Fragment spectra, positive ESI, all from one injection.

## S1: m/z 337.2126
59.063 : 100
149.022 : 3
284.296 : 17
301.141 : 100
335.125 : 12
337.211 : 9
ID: Likely metal adduct ion. Observed at 3.3 min.

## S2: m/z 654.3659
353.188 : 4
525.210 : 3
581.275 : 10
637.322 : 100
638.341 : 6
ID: Ranked ion formulas (unconfirmed): C37H52NO9+ (94% of fragment height). Observed at 3.3 min.

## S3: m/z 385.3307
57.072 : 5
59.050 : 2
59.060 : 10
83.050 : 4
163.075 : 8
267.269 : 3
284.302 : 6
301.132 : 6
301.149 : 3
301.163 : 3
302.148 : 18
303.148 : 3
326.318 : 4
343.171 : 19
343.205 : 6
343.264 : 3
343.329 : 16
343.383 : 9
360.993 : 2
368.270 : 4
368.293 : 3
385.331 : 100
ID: By mass alone: 59.060 C2H7N2+, 59.050 C3H7O+. Observed at 3.4 min.

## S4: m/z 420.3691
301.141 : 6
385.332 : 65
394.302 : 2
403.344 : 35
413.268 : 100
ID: Neutral losses: NH3 to 403.344, H2O + NH3 to 385.332. Observed at 3.4 min.

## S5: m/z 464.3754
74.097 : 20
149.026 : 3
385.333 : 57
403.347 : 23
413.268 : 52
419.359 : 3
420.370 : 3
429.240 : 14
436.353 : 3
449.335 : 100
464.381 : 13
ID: Ion formula probably C28H50NO4+. This scan alone may not settle the call. Some main peaks are unassigned, so the spectrum may be mixed. Observed at 3.4 min.

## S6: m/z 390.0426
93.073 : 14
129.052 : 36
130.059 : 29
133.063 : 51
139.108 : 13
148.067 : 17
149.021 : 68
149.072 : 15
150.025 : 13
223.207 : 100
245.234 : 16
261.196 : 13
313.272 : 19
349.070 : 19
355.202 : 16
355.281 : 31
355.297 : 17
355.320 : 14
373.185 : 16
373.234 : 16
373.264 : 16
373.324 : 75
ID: Unassigned. Observed at 3.4 min.

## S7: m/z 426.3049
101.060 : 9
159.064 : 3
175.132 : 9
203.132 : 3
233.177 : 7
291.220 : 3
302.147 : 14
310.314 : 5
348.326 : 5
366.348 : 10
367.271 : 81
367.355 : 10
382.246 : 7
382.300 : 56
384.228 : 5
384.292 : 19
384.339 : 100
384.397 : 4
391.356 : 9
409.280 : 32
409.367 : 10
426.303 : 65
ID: Neutral losses: NH3 to 409.280, C2H2O to 384.292. Observed at 3.6 min.

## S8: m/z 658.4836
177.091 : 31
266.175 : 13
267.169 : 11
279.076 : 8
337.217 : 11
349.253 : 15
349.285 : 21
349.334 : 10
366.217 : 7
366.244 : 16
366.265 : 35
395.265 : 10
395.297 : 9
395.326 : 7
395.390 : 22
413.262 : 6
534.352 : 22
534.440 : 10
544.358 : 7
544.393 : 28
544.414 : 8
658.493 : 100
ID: Ranked ion formulas (unconfirmed): C35H68N3O6S+ (94% of fragment height). Observed at 3.7 min.

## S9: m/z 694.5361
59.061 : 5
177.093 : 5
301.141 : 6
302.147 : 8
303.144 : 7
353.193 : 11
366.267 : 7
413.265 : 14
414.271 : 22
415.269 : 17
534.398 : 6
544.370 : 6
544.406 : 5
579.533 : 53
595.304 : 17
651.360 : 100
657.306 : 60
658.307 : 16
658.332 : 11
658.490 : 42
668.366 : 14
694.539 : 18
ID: Ion formula probably C37H77NO8P+. Observed at 3.7 min.

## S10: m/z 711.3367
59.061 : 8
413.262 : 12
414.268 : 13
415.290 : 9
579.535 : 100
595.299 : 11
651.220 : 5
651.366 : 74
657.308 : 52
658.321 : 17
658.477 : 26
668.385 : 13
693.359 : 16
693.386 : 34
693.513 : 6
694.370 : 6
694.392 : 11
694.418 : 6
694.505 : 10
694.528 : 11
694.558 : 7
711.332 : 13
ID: Neutral losses: 3 H2O to 657.308. By mass alone: 59.061 C2H7N2+. Observed at 3.7 min.

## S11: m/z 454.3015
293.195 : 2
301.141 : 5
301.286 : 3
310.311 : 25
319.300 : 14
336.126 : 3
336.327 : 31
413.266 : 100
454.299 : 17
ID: Unassigned. Observed at 3.8 min.

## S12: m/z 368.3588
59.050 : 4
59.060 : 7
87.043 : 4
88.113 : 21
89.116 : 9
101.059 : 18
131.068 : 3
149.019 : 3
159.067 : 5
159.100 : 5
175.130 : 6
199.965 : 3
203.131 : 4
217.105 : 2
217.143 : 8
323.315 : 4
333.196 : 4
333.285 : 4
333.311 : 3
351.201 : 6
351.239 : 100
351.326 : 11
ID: By mass alone: 88.113 C5H14N+, 59.060 C2H7N2+. Observed at 3.8 min.

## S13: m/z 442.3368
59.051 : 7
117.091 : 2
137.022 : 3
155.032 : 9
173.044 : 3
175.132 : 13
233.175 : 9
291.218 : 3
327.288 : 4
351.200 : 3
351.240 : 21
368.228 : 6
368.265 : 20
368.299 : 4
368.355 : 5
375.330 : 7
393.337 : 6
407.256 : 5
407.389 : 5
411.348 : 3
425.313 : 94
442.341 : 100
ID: No confident match or formula. Observed at 3.9 min.

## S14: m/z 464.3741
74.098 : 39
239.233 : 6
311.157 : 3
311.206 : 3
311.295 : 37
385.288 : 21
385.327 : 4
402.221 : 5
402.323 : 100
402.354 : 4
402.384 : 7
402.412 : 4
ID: Ion formula C28H50NO4+; adduct and structure open. This scan alone may not settle the call. Some main peaks are unassigned, so the spectrum may be mixed. Observed at 3.9 min.

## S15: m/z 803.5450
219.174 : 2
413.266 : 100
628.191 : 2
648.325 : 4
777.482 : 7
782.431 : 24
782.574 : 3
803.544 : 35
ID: Ion formula probably C48H76NaO8+. Observed at 3.9 min.

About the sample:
Method: QTOF positive mode
Run type: pooled QC
Data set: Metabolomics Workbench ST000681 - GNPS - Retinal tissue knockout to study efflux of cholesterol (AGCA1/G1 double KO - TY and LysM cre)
